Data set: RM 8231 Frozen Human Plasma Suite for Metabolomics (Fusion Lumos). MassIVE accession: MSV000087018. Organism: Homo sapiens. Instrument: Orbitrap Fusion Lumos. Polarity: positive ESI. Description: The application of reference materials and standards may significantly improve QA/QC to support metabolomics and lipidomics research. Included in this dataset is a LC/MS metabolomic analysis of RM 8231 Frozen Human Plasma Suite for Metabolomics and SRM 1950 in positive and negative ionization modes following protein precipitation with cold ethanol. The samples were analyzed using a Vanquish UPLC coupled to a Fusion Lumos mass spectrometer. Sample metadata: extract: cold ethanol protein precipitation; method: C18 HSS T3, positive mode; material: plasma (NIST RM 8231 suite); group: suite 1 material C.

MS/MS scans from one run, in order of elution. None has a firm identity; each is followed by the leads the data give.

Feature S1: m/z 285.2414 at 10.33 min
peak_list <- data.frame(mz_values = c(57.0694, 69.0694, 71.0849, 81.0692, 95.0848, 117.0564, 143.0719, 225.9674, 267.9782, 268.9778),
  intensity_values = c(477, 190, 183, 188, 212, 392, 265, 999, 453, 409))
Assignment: Best ion formula, uncertain: C17H33O3+. Much of the strong signal is not assigned to this ion.

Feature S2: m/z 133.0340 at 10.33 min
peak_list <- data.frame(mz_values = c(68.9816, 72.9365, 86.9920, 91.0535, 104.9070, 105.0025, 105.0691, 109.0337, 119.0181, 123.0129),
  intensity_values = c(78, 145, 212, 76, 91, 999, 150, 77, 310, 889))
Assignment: Likely magnesium adduct ion: MgC3H9O4+. (p = 0.97)

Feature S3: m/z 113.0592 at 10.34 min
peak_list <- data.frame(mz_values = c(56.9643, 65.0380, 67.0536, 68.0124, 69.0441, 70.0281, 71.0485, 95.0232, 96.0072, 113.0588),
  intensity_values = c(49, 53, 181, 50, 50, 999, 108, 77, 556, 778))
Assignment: Likely formula C6H8O2 ([M+H]+, ion C6H9O2+).

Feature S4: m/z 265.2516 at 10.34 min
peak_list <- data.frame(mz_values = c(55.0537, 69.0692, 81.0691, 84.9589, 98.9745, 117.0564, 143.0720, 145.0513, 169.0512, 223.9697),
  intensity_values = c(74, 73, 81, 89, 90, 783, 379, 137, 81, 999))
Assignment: Composition C18H33O+; not identified further. A better scan would help confirm this. Much of the strong signal is not assigned to this ion.

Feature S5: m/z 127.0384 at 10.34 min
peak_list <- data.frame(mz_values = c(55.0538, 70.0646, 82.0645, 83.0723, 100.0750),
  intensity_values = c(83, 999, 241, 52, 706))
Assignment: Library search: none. No formula scored well. Small ions: 55.0538 C4H7+.

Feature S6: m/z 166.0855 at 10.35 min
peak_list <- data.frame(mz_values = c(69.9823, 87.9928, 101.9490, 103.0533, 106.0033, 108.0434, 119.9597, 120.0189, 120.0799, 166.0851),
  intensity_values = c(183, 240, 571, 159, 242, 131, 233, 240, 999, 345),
  ann = c(NA, NA, NA, "C8H7+", NA, "C6H6NO+", NA, "C7H4O2+•", "C8H10N+", "C9H12NO2+ precursor"))
Assignment: Tentatively Phenylalanine, NC(Cc1ccccc1)C(=O)O (C9H11NO2, [M+H]+). (p = 0.58).
Ranked candidates for C9H11NO2 [M+H]+: Phenylalanine, NC(Cc1ccccc1)C(=O)O: 58% | none of these: 42%

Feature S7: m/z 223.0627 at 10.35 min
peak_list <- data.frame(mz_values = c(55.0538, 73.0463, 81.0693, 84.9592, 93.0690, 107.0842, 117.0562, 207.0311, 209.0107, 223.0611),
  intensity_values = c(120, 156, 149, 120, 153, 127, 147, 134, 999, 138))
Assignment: Likely calcium adduct ion: CaC10H15O3+. A better scan would help confirm this. (p = 0.68)

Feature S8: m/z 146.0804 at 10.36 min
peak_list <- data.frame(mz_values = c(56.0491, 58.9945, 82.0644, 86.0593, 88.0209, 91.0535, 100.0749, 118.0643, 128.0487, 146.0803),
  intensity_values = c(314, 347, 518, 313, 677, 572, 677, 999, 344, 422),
  ann = c("C3H6N+", NA, "C5H8N+", "C4H8NO+", NA, NA, "C5H10NO+", NA, NA, "C6H12NO3+ precursor"))
Assignment: Best ion formula, uncertain: C6H12NO3+. (p = 0.51)
